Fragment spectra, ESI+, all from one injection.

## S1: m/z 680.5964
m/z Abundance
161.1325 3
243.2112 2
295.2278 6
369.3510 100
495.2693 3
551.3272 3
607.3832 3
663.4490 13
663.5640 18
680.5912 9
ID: Tentatively CCCc1oc(CCCCCCCCC(=O)OC2CCC3(C)C(=CCC4C3CCC3(C)C(C(C)CCCC(C)C)CCC43)C2)c(C)c1C or a related isomer (C45H74O3, [M+NH4]+). (p = 0.53). Elutes at 10.1 min.
Possible structures for C45H74O3 [M+NH4]+ (probability): CCCCCc1oc(CCCCCCC(=O)OC2CCC3(C)C(=CCC4C3CCC3(C)C(C(C)CCCC(C)C)CCC43)C2)c(C)c1C, p=14%; CCCc1oc(CCCCCCCCC(=O)OC2CCC3(C)C(=CCC4C3CCC3(C)C(C(C)CCCC(C)C)CCC43)C2)c(C)c1C, p=10%; not listed, p=76%
Annotated peaks: 295.2278 C18H31O3+; 369.3510 C27H45+; 680.5912 C45H78NO3+ (precursor)

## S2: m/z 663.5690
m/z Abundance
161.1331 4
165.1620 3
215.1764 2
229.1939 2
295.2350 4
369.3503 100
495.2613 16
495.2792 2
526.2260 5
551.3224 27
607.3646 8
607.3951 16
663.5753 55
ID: Likely formula C45H74O3 ([M+H]+, ion C45H75O3+). Likely class: Steroids and steroid derivatives. (p = 0.74). Elutes at 10.1 min.
Annotated peaks: 369.3503 C27H45+; 663.5753 C45H75O3+ (precursor)

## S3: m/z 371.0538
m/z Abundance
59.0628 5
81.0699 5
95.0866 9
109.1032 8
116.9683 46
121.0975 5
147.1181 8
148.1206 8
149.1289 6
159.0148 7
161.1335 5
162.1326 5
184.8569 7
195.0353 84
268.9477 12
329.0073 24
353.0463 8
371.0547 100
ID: Reads as metal adduct ion. This scan alone may not settle the call. (p = 0.76). Elutes at 10.9 min.

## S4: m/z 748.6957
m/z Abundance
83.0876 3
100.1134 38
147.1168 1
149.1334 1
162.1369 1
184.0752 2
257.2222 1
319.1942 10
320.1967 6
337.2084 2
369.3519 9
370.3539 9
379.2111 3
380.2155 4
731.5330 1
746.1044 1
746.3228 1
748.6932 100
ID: Ion formula probably C51H90NO2+. (p = 0.43). Elutes at 10.8 min.
Annotated peaks: 184.0752 C12H10NO+; 369.3519 C27H45+; 748.6932 C51H90NO2+ (precursor)

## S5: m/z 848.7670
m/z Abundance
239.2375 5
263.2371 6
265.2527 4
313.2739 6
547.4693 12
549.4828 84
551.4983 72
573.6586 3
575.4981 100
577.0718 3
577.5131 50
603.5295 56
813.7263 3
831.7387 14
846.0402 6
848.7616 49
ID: Ion formula probably C53H102NO6+. Another ion of the same compound would help confirm this. Elutes at 10.4 min.

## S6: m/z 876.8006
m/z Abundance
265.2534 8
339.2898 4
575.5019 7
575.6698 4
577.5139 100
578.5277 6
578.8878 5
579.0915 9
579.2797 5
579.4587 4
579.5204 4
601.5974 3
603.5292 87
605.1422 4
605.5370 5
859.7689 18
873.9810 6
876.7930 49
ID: The ion is C55H106NO6+. This scan alone may not settle the call. Elutes at 10.6 min.

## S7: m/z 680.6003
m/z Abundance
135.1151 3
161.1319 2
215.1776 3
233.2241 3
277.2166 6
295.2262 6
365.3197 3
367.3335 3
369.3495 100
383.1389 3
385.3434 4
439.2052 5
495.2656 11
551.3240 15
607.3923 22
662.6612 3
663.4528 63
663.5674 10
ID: Ion formula probably C45H78NO3+. This scan alone may not settle the call. Elutes at 9.7 min.

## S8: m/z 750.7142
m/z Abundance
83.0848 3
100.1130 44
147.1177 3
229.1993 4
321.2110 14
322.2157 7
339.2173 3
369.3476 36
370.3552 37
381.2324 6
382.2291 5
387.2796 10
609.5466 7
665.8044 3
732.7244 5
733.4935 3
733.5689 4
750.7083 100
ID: By mass alone: 147.1177 C11H15+, 100.1130 C6H14N+, 83.0848 C6H11+. No formula scored well. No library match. Elutes at 11.0 min.

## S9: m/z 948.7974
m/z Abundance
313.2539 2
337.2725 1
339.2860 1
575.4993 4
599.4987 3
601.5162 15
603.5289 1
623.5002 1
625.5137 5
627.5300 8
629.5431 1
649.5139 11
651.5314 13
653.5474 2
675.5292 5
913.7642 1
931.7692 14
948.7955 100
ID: The ion is C61H106NO6+. Elutes at 10.3 min.

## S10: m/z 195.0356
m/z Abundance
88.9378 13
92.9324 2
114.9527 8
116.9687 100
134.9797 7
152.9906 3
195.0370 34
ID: Reads as inorganic or metal-containing ion. (p = 0.80). Elutes at 9.7 min.

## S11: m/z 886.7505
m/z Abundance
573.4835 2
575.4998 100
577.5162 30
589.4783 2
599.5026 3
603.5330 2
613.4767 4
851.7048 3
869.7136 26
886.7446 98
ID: The ion is C55H100NO7+. Elutes at 9.9 min.

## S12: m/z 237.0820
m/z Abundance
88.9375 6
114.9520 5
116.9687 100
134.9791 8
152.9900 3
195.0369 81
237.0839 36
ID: Probably not a sample metabolite as such: calcium adduct ion, CaC8H21O3S+. (p = 0.93). Elutes at 9.6 min.

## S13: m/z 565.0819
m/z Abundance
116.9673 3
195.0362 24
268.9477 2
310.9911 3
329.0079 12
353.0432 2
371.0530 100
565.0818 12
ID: Formula candidates: C27H22N2O8PS+ (score 0.13, explains 100%). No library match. Elutes at 9.6 min.

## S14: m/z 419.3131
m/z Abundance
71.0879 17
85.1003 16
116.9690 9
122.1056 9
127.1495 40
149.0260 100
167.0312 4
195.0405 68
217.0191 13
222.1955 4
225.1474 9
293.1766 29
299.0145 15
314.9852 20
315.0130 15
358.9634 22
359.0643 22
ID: The ion is C26H43O4+. This scan alone may not settle the call. Elutes at 9.6 min.

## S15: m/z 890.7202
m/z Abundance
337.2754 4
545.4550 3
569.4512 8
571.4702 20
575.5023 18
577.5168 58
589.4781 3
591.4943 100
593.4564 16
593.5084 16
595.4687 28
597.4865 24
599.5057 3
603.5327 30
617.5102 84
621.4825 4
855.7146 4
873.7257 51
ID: The ion is C57H96NO6+. Likely class: Glycerolipids. (p = 0.99). Elutes at 9.6 min.
Annotated peaks: 337.2754 C21H37O3+; 571.4702 C37H63O4+; 575.5023 C37H67O4+; 577.5168 C37H69O4+; 593.4564 C39H61O4+; 595.4687 C39H63O4+; 597.4865 C39H65O4+; 603.5327 C39H71O4+; 873.7257 C57H95NO5+•

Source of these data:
Species: Homo sapiens
Sample: clinical group: healthy control; material: fasted plasma; method: positive mode QTOF
Project: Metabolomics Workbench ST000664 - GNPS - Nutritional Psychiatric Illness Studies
